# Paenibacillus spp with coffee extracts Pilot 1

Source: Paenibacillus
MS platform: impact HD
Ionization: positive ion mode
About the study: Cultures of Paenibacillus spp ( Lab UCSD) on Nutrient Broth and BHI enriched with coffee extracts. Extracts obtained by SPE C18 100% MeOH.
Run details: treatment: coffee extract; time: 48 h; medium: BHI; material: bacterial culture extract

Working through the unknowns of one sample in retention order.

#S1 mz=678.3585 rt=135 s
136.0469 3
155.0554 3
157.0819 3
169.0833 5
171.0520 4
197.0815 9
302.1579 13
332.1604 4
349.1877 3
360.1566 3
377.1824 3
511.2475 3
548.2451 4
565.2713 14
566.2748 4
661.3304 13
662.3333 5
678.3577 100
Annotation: Mass differences fit NH3 to 661.3304.

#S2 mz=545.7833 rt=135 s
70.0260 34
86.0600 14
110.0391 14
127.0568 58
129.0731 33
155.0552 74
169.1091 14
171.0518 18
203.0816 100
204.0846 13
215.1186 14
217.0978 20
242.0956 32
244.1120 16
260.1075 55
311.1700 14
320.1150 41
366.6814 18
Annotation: Low-mass fragments fit 86.0600 C4H8NO+.

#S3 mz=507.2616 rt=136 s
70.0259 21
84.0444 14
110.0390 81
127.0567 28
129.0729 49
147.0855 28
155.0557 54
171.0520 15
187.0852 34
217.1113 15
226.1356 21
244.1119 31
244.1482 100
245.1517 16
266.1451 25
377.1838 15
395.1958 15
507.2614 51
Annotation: Low-mass fragments fit 84.0444 C4H6NO+.
